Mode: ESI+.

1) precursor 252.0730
**TOP (>50%)** 252.0715 [precursor]
**MID (4-15%)** 234.0612 [C9H8N5O3+ loss of H2O]	206.0666 [C8H8N5O2+ loss of CH2O2]	192.0508 [C7H6N5O2+ loss of C2H4O2]	188.0559 [C8H6N5O+ loss of CH2O2 + H2O]	162.0768 [C7H8N5+ loss of C2H2O4]	136.0612 [C5H6N5+]
**LOW (<4%)** 234.0287	192.1018	192.0145
Annotation?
[M+H]+ of C9H9N5O4; best candidate, uncertain: 2-(9H-purin-6-ylamino)butanedioic acid, O=C(O)CC(Nc1ncnc2[nH]cnc12)C(=O)O. Retention time: 0.8 min.
Chance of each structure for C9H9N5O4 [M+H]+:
  2-(9H-purin-6-ylamino)butanedioic acid, O=C(O)CC(Nc1ncnc2[nH]cnc12)C(=O)O, p=0.69
  none of these, p=0.31

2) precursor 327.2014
**TOP (>50%)** 133.0854	89.0592 [C4H9O2+]
**HIGH (15-50%)** 327.1972 [precursor]	177.1116 [C8H17O4+]
**MID (4-15%)** 295.0957	253.0851	107.0697 [C4H11O3+]	98.9836	91.0537 [C7H7+]
**LOW (<4%)** 267.1013
Identity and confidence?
Likely heptaethylene glycol, OCCOCCOCCOCCOCCOCCOCCO or a close isomer (C14H30O8, [M+H]+). Retention time: 0.5 min.
Chance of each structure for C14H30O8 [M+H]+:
  heptaethylene glycol, OCCOCCOCCOCCOCCOCCOCCO, p=0.44
  none of these, p=0.56

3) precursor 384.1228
**TOP (>50%)** 323.1046 [C15H19N2O4S+ loss of CH3NO2]	189.0684
**HIGH (15-50%)** 160.0419 [C6H10NO2S+]
**MID (4-15%)** 349.0834 [C16H17N2O5S+ loss of H2O + NH3]	305.0943 [C15H17N2O3S+ loss of CH5NO3]	295.1103 [C14H19N2O3S+ loss of C2H3NO3]	277.0994 [C14H17N2O2S+]	229.0634 [C9H13N2O3S+]	191.0808 [C10H11N2O2+]	183.0576 [C8H11N2OS+]
Which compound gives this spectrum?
[M+H]+ of C16H21N3O6S; a weak lead is amoxicilloic acid, CC1(C)SC(C(NC(=O)C(N)c2ccc(O)cc2)C(=O)O)NC1C(=O)O or something close to it. Retention time: 1.1 min.
Chance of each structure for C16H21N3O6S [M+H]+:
  amoxicilloic acid, CC1(C)SC(C(NC(=O)C(N)c2ccc(O)cc2)C(=O)O)NC1C(=O)O, p=0.52
  CC(C)(S)C(N=CC(NC(=O)C(N)c1ccc(O)cc1)C(=O)O)C(=O)O, p=0.05
  none of these, p=0.43

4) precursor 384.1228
**TOP (>50%)** 323.1052 [C15H19N2O4S+ loss of CH3NO2]	189.0687
**HIGH (15-50%)** 160.0422 [C6H10NO2S+]
**MID (4-15%)** 305.0947 [C15H17N2O3S+ loss of CH5NO3]	295.1097 [C14H19N2O3S+ loss of C2H3NO3]	277.0995 [C14H17N2O2S+]	235.0698 [C11H11N2O4+]	229.0636 [C9H13N2O3S+]	191.0807 [C10H11N2O2+]	183.0581 [C8H11N2OS+]
What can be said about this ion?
[M+H]+ of C16H21N3O6S; a weak lead is amoxicilloic acid, CC1(C)SC(C(NC(=O)C(N)c2ccc(O)cc2)C(=O)O)NC1C(=O)O or something close to it. Likely class: Carboxylic acids and derivatives. Retention time: 1.3 min.
Chance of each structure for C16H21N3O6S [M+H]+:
  amoxicilloic acid, CC1(C)SC(C(NC(=O)C(N)c2ccc(O)cc2)C(=O)O)NC1C(=O)O, p=0.52
  CC(C)(S)C(N=CC(NC(=O)C(N)c1ccc(O)cc1)C(=O)O)C(=O)O, p=0.05
  none of these, p=0.43

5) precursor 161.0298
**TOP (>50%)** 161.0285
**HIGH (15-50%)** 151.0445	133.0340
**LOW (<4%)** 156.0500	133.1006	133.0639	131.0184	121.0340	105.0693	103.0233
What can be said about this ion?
Probably not a sample metabolite as such: magnesium adduct ion, MgC4H9O5+. A better scan would help confirm this. Retention time: 0.7 min.

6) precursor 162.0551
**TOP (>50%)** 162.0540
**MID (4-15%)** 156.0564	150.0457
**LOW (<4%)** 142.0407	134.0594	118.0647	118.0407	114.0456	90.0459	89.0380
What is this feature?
Composition C9H8NO2+; not identified further. Retention time: 0.6 min.

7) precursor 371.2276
**TOP (>50%)** 133.0853	89.0591 [C4H9O2+]
**HIGH (15-50%)** 177.1115 [C8H17O4+]
**MID (4-15%)** 339.2663	275.1997	261.1833	235.1685 [C15H23O2+]	215.1784	135.1163 [C10H15+]	107.0696 [C4H11O3+]
Best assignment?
Likely Octaethylene glycol, OCCOCCOCCOCCOCCOCCOCCOCCO or a close isomer (C16H34O9, [M+H]+). Likely class: Organooxygen compounds. Retention time: 0.4 min.
Chance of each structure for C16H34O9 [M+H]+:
  Octaethylene glycol, OCCOCCOCCOCCOCCOCCOCCOCCO, p=0.44
  none of these, p=0.56

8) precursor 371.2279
**TOP (>50%)** 133.0853	89.0591 [C4H9O2+]
**MID (4-15%)** 339.2663	275.1992	261.1844	235.1680 [C15H23O2+]	215.1786	177.1115 [C8H17O4+]	135.1161 [C10H15+]	107.0697 [C4H11O3+]
Annotation?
Likely Octaethylene glycol, OCCOCCOCCOCCOCCOCCOCCOCCO or a close isomer (C16H34O9, [M+H]+). Likely class: Organooxygen compounds. Retention time: 0.5 min.
Chance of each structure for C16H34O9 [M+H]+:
  Octaethylene glycol, OCCOCCOCCOCCOCCOCCOCCOCCO, p=0.44
  none of these, p=0.56

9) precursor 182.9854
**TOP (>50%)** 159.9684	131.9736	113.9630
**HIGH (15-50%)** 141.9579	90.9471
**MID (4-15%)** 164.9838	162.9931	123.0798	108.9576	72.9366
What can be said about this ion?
Reads as inorganic or metal-containing ion. Retention time: 0.7 min.

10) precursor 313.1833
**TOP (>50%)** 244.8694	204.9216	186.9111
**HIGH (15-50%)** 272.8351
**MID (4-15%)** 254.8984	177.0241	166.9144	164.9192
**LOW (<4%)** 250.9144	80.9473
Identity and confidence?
Composition C17H29O3S+; not identified further. A better scan would help confirm this. Some main peaks are unassigned, so the spectrum may be mixed. Retention time: 0.6 min.

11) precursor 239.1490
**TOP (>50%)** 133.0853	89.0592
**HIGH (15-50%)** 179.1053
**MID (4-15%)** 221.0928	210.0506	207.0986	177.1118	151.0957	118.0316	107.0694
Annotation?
Ranked ion formulas (unconfirmed): C10H23O6+, score 0.65. If right, neutral C10H22O6, [M+H]+. Assuming C10H23O6+: fragments: 177.1118 C8H17O4+, 151.0957 C6H15O4+, 107.0694 C4H11O3+, 89.0592 C4H9O2+. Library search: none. Retention time: 0.8 min.

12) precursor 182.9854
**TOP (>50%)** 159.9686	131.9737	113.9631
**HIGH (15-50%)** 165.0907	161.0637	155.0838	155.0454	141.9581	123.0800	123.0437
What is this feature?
Probably not a sample metabolite as such: iron adduct ion, FeC5H7N2O2+. A better scan would help confirm this. Retention time: 1.1 min.

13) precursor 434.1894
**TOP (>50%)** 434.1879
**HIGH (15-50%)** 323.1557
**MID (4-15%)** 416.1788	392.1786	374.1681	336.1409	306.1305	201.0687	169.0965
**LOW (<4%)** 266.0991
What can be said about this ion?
Small ions: 169.0965 C8H13N2O2+. No formula scored well. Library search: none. Retention time: 1.2 min.

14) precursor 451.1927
**TOP (>50%)** 248.1120 [C10H18NO6+]	230.1015 [C10H16NO5+]	204.0860 [C8H14NO5+]	138.0544 [C7H8NO2+]	126.0544 [C6H8NO2+]
**HIGH (15-50%)** 186.0753 [C8H12NO4+]	168.0649 [C8H10NO3+]	144.0649 [C6H10NO3+]
**MID (4-15%)** 251.1022	84.0438 [C4H6NO+]
Which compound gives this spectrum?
Best ion formula, uncertain: C18H31N2O11+. Retention time: 1.2 min.

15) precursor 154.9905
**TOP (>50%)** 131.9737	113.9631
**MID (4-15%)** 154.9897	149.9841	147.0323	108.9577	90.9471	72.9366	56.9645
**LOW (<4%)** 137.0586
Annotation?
Probably not a sample metabolite as such: iron adduct ion, FeC4H7N2O+. Retention time: 1.2 min.

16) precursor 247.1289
**TOP (>50%)** 118.0857 [C5H12NO2+]
**HIGH (15-50%)** 230.1015 [C10H16NO5+ loss of NH3]	184.0962 [C9H14NO3+ loss of CH5NO2]	130.0493 [C5H8NO3+]	72.0803 [C4H10N+]
**MID (4-15%)** 229.0643	215.1068	191.0222	170.0806 [C8H12NO3+ loss of C2H7NO2]	84.0438 [C4H6NO+]
Which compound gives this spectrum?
[M+H]+ of C10H18N2O5; best candidate, uncertain: gamma-glutamylvaline, CC(C)C(NC(=O)CCC(N)C(=O)O)C(=O)O. Likely class: Carboxylic acids and derivatives. Retention time: 1.2 min.
Chance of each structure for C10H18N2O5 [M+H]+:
  gamma-glutamylvaline, CC(C)C(NC(=O)CCC(N)C(=O)O)C(=O)O, p=0.64
  2-amino-5-[[(1S)-1-carboxybutyl]amino]-5-oxopentanoic acid, CCCC(NC(=O)CCC(N)C(=O)O)C(=O)O, p=0.04
  none of these, p=0.32

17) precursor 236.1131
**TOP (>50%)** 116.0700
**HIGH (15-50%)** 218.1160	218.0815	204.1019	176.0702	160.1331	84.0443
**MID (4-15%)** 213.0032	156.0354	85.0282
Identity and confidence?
Best ion formula, uncertain: C9H18NO6+. Retention time: 0.7 min.

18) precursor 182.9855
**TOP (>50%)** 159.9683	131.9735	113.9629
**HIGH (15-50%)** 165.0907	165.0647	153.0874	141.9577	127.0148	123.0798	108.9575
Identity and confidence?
Probably not a sample metabolite as such: iron adduct ion, FeC5H7N2O2+. A better scan would help confirm this. Retention time: 0.9 min.

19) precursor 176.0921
**TOP (>50%)** 144.0649 [C6H10NO3+ loss of CH4O]	116.0700 [C5H10NO2+ loss of C2H4O2]
**HIGH (15-50%)** 176.0918 [precursor]	159.0646 [C7H11O4+ loss of NH3]	158.0805 [C7H12NO3+ loss of H2O]	84.0439 [C4H6NO+ loss of C3H8O3]
**MID (4-15%)** 130.0316	102.0543 [C4H8NO2+ loss of C3H6O2]
**LOW (<4%)** 148.0420	115.0747
Best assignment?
[M+H]+ of C7H13NO4; best candidate, uncertain: dimethyl 2-aminopentanedioate, COC(=O)CCC(N)C(=O)OC. Retention time: 0.9 min.
Chance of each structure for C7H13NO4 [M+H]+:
  dimethyl 2-aminopentanedioate, COC(=O)CCC(N)C(=O)OC, p=0.68
  none of these, p=0.32

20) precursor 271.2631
**TOP (>50%)** 271.2622 [precursor]
**MID (4-15%)** 253.1941	211.0746	117.0904 [C6H13O2+]	103.0747 [C5H11O2+]	97.1006 [C7H13+]	85.1006 [C6H13+]	83.0850 [C6H11+]	71.0850 [C5H11+]
**LOW (<4%)** 135.1164 [C10H15+]
What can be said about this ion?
Ion C17H35O2+, likely [M+H]+ of C17H34O2; structure open. Likely class: Fatty Acyls. Retention time: 0.5 min.
Chance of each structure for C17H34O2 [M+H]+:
  Methyl hexadecanoate, CCCCCCCCCCCCCCCC(=O)OC, p=0.13
  none of these, p=0.87

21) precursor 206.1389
**TOP (>50%)** 86.0958 [C5H12N+]
**HIGH (15-50%)** 146.0593
**MID (4-15%)** 206.1411	188.1276 [C9H18NO3+ loss of H2O]	174.0539	146.1037	103.0383 [C4H7O3+]
**LOW (<4%)** 178.0835	146.1168	132.0111
Identity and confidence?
Best ion formula, uncertain: C9H20NO4+. A better scan would help confirm this. Retention time: 1.0 min.

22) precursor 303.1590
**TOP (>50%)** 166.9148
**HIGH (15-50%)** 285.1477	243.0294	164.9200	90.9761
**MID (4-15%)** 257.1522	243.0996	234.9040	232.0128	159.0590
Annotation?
Composition C18H23O4+; not identified further. A better scan would help confirm this. Retention time: 0.6 min.

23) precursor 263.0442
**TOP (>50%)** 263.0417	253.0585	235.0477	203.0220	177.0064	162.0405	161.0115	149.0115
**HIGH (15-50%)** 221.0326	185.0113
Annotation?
Reads as metal adduct ion. Retention time: 0.9 min.

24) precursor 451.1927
**TOP (>50%)** 248.1120 [C10H18NO6+]	230.1015 [C10H16NO5+]	204.0859 [C8H14NO5+]	138.0544 [C7H8NO2+]	126.0544 [C6H8NO2+]
**HIGH (15-50%)** 186.0754 [C8H12NO4+]	168.0649 [C8H10NO3+]	144.0650 [C6H10NO3+]
**MID (4-15%)** 251.1020	84.0438 [C4H6NO+]
What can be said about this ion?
Best ion formula, uncertain: C18H31N2O11+. Retention time: 1.2 min.

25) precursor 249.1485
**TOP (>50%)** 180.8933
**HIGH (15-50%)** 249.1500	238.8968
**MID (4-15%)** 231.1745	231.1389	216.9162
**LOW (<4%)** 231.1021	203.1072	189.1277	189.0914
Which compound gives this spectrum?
Composition C15H21O3+; not identified further. A better scan would help confirm this. Some main peaks are unassigned, so the spectrum may be mixed. Retention time: 0.6 min.

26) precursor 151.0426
**TOP (>50%)** 128.0187	87.0435 [C4H7O2+ loss of CH4OS]
**HIGH (15-50%)** 146.0292	119.0156 [C4H7O2S+ loss of CH4O]
**MID (4-15%)** 123.0799	118.0342	105.0028	100.0238
**LOW (<4%)** 145.0643	110.0080
What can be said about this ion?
Ion C5H11O3S+, likely [M+H]+ of C5H10O3S; structure open. Retention time: 1.1 min.

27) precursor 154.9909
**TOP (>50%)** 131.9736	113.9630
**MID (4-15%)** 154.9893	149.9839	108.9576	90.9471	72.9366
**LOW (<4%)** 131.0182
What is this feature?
Reads as inorganic or metal-containing ion. Retention time: 0.8 min.

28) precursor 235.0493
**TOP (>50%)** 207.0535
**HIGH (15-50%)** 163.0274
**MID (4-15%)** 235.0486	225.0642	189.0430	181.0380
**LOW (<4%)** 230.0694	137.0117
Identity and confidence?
Reads as metal adduct ion. Retention time: 1.0 min.

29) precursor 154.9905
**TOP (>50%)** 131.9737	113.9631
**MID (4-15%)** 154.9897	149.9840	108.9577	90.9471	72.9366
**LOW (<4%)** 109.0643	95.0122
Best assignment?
Reads as inorganic or metal-containing ion. Retention time: 1.0 min.

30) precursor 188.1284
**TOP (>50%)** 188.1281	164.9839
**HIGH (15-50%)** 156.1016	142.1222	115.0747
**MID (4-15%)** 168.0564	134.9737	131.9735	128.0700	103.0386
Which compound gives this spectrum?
Ion C9H18NO3+, likely [M+H]+ of C9H17NO3; structure open. Retention time: 1.1 min.

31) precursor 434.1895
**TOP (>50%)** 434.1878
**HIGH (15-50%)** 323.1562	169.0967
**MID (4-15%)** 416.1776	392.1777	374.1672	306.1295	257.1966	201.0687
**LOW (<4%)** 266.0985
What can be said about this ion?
Losses from the precursor: H2O to 416.1776, C2H2O to 392.1777, C2H4O2 to 374.1672. Ranked ion formulas (unconfirmed): C25H28N3O2S+, score 0.61; C19H29N3NaO7+, score 0.39. If right, neutral C25H27N3O2S, [M+H]+. Assuming C25H28N3O2S+: peaks explained: 416.1776 C25H26N3OS+, 392.1777 C23H26N3OS+, 374.1672 C23H24N3S+, 323.1562 C20H23N2S+, 306.1295 C20H20NS+, 266.0985 C17H16NS+, 169.0967 C8H13N2O2+. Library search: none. Retention time: 0.9 min.

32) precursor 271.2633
**TOP (>50%)** 271.2623 [precursor]
**MID (4-15%)** 253.1943	211.0742	117.0905 [C6H13O2+]	103.0748 [C5H11O2+]	97.1007 [C7H13+]	83.0850 [C6H11+]	71.0850 [C5H11+]
**LOW (<4%)** 135.1162 [C10H15+]	85.1007 [C6H13+]
Identity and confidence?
Ion C17H35O2+, likely [M+H]+ of C17H34O2; structure open. Likely class: Fatty Acyls. Retention time: 0.5 min.
Chance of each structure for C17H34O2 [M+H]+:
  Methyl hexadecanoate, CCCCCCCCCCCCCCCC(=O)OC, p=0.13
  none of these, p=0.87

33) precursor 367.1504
**TOP (>50%)** 247.1069 [C13H15N2O3+]	230.0804 [C13H12NO3+]	229.0965 [C13H13N2O2+]
**HIGH (15-50%)** 367.1502 [precursor]	350.1221 [C17H20NO7+ loss of NH3]	332.1117 [C17H18NO6+ loss of H2O + NH3]	258.1118 [C15H16NO3+]	202.0857 [C12H12NO2+]	188.0701 [C11H10NO2+]	144.0803 [C10H10N+]
What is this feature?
Likely 1-beta-D-Glucopyranosyl-L-tryptophan, NC(Cc1cn(C2OC(CO)C(O)C(O)C2O)c2ccccc12)C(=O)O or a close isomer (C17H22N2O7, [M+H]+). Retention time: 1.2 min.
Chance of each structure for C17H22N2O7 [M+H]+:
  Tryptophan 2-C-mannoside, NC(Cc1c(C2OC(CO)C(O)C(O)C2O)[nH]c2ccccc12)C(=O)O, p=0.30
  O=C(O)C1Cc2c([nH]c3ccccc23)C(C(O)C(O)C(O)C(O)CO)N1, p=0.12
  1-beta-D-Glucopyranosyl-L-tryptophan, NC(Cc1cn(C2OC(CO)C(O)C(O)C2O)c2ccccc12)C(=O)O, p=0.10
  none of these, p=0.48

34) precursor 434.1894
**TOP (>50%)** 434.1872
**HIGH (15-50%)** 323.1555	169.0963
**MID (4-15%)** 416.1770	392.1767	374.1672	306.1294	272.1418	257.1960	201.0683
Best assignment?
Losses from the precursor: H2O to 416.1770, C2H2O to 392.1767, C2H4O2 to 374.1672. Small ions: 169.0963 C8H13N2O2+. No formula scored well. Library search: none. Retention time: 0.7 min.

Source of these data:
Source given for the study: environmental samples
Instrument: LTQ Orbitrap Elite
Extract: PPL solid-phase extraction
Material: seawater or river water
Latitude and longitude as deposited: 32.55 N, 117.08 W
Method: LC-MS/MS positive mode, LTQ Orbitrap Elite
Setting: river water (Tijuana River)
Site: Tijuana River
Project: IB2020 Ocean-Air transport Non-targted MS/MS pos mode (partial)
